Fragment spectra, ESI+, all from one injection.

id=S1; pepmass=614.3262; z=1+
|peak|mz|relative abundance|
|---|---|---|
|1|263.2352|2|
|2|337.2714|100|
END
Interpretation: Tentatively the lipid LPI 18:2 (C27H49O12P, [M+NH4]+). This ion alone may not settle the call. Estimated probability 0.51. Retention time: 1.7 min. Energy setting: 27.

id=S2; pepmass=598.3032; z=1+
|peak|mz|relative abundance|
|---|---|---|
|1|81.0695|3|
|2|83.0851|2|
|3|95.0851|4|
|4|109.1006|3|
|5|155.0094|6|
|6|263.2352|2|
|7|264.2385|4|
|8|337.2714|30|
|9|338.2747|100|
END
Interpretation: Ion formula C27H50O12P+; adduct and structure open. The selected precursor is its M+1 isotope peak. Retention time: 1.8 min. Energy setting: 27.

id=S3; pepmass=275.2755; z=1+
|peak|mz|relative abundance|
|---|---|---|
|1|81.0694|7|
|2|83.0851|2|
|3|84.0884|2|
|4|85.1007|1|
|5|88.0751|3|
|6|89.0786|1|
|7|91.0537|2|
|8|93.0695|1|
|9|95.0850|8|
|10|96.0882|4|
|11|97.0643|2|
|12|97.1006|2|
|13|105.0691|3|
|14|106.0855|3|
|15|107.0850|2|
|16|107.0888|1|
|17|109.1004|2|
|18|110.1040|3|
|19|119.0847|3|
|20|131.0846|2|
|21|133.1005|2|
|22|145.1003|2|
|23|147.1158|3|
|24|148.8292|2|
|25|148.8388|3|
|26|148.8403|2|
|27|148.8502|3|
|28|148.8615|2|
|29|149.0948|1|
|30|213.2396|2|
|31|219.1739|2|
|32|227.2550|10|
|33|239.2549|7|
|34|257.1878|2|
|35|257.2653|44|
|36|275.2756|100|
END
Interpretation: No annotation. Retention time: 1.8 min. Energy setting: 27.

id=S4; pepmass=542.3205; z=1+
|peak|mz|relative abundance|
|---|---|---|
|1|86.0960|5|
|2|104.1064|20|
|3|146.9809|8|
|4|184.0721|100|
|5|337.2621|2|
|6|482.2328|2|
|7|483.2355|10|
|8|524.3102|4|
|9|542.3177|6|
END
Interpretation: Assigned ions: 184.0721 C5H15NO4P+, 104.1064 C5H14NO+. Probably LPC 20:5, C28H48NO7P, as [M+H]+. Estimated probability 0.81. Retention time: 1.8 min. Energy setting: 27.

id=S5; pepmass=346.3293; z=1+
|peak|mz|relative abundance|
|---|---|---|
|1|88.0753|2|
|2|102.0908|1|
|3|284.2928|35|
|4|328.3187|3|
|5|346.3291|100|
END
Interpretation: Fragments: 328.3187 C20H42NO2+, 284.2928 C18H38NO+, 88.0753 C4H10NO+. [M+H]+ of C20H43NO3; a weak lead is 2-[2-(2-hydroxyethoxy)ethyl-tetradecylamino]ethanol, CCCCCCCCCCCCCCN(CCO)CCOCCO or something close to it. Class: Organonitrogen compounds. Estimated probability 0.65. Retention time: 1.8 min. Energy setting: 27.
Chance of each structure for C20H43NO3 [M+H]+: 2-[2-(2-hydroxyethoxy)ethyl-tetradecylamino]ethanol, CCCCCCCCCCCCCCN(CCO)CCOCCO, p=0.65; other, p=0.35

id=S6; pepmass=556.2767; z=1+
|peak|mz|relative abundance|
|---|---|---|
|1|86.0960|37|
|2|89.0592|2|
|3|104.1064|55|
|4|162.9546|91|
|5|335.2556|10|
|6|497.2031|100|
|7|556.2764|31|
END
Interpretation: Precursor loses C3H9N to 497.2031. Probably LPC 18:3, C26H48NO7P, as [M+K]+. This ion alone may not settle the call. Estimated probability 0.76. Retention time: 1.8 min. Energy setting: 27.

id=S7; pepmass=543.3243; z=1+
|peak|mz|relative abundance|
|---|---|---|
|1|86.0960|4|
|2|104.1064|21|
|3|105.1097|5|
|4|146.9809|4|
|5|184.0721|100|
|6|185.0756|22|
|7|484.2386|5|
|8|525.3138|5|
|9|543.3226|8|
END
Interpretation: Probably LPC 20:5, C28H48NO7P, as [M+H]+. The selected precursor is its M+1 isotope peak. Estimated probability 0.73. Retention time: 1.8 min. Energy setting: 27.

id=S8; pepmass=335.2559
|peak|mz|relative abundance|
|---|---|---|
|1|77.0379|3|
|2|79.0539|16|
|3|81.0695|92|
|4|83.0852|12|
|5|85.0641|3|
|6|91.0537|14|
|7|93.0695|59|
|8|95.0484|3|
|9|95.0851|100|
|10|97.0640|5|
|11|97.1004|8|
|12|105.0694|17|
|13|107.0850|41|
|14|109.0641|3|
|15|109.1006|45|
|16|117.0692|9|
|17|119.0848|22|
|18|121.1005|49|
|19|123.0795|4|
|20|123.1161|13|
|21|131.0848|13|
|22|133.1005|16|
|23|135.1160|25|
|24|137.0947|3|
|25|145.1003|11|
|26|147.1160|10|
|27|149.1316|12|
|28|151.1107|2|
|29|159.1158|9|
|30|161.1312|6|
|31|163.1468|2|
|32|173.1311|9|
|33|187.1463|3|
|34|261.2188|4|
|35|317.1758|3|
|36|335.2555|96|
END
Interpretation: Peaks explained: 95.0851 C7H11+, 93.0695 C7H9+, 81.0695 C6H9+. Tentatively the lipid MG 18:3 (C21H36O4, [M+H-H2O]+). Estimated probability 0.69. Retention time: 1.8 min. Energy setting: 27.

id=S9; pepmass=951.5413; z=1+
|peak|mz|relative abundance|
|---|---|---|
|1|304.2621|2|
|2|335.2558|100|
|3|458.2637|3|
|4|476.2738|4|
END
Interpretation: Probably LPE 18:3, C23H42NO7P, as [2M+H]+. This ion alone may not settle the call. Estimated probability 0.88. Retention time: 1.8 min. Energy setting: 27.

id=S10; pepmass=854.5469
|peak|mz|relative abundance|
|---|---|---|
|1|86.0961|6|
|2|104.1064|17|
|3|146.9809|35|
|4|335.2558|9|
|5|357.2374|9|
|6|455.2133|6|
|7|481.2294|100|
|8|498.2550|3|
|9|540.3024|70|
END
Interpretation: Low-mass fragments fit 104.1064 C5H14NO+, 86.0961 C5H12N+. Commonly read as 104.1064 (choline), though other structures fit. Retention time: 1.8 min. Energy setting: 27.

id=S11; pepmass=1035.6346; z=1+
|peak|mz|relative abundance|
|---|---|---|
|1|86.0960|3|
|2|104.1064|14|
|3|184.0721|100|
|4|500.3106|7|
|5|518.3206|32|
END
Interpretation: Probably LPC 18:3, C26H48NO7P, as [2M+H]+. This ion alone may not settle the call. Estimated probability 0.77. Retention time: 1.8 min. Energy setting: 27.

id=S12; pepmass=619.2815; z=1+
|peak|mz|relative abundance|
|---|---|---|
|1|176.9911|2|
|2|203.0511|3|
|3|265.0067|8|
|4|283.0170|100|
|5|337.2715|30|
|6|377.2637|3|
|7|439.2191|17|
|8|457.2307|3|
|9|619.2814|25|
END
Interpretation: Precursor loses C6H12O6 to 439.2191. Peaks explained: 439.2191 C21H37NaO6P+, 283.0170 C6H13NaO9P+, 265.0067 C6H11NaO8P+. Tentatively the lipid LPI 18:2 (C27H49O12P, [M+Na]+). Estimated probability 0.63. Retention time: 1.8 min. Energy setting: 27.

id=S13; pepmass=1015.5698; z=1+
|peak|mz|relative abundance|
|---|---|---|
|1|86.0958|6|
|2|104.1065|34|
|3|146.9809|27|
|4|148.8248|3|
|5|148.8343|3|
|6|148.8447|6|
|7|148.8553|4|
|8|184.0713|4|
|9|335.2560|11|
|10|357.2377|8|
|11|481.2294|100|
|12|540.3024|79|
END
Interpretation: Low-mass fragments fit 104.1065 C5H14NO+, 86.0958 C5H12N+. Commonly read as 104.1065 (choline), though other structures fit. Retention time: 1.8 min. Energy setting: 27.

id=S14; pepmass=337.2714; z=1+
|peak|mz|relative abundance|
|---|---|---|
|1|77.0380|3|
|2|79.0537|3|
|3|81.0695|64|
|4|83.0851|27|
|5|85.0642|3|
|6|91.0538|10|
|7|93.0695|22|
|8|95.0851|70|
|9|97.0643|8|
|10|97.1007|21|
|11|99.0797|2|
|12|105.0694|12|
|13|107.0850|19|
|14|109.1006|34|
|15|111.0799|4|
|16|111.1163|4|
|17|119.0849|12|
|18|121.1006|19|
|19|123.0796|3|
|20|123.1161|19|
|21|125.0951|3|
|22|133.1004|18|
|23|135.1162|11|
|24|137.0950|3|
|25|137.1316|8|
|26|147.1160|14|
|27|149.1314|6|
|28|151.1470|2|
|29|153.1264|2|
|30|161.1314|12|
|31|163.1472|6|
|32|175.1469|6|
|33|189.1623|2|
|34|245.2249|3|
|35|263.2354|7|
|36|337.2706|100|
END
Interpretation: Assigned ions: 109.1006 C8H13+, 95.0851 C7H11+, 81.0695 C6H9+. Tentatively the lipid MG 18:2 (C21H38O4, [M+H-H2O]+). Estimated probability 0.50. Retention time: 1.8 min. Energy setting: 27.

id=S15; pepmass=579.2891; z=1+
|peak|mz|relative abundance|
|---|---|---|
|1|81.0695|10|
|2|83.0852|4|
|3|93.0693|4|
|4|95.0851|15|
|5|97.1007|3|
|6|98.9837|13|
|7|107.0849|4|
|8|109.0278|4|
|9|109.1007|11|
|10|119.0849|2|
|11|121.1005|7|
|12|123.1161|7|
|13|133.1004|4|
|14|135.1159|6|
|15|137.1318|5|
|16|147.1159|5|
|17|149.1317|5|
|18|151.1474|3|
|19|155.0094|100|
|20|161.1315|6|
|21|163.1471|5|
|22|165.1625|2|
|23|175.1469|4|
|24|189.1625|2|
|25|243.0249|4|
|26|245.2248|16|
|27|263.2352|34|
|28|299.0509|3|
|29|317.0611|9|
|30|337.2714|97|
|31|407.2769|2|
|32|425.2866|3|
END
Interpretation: Tentatively the lipid LPI 18:2 (C27H49O12P, [M+H-H2O]+). This ion alone may not settle the call. Estimated probability 0.62. Retention time: 1.8 min. Energy setting: 27.

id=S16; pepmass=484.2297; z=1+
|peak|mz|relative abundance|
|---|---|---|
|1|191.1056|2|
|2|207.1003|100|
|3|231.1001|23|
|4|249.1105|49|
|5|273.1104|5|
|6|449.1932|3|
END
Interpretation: Formula candidates: C20H39NO10P+ (score 0.41, explains 100%); C25H35NNaO7+ (score 0.10, explains 100%). Retention time: 1.9 min. Energy setting: 27.

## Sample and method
Source: Helicoverpa armigera
Acquired on: Thermo Fusion Tribrid Orbitrap
Time: early response (0.5-6 h)
Medium: artificial diet
Method: positive mode
Material: whole larvae
Treatment: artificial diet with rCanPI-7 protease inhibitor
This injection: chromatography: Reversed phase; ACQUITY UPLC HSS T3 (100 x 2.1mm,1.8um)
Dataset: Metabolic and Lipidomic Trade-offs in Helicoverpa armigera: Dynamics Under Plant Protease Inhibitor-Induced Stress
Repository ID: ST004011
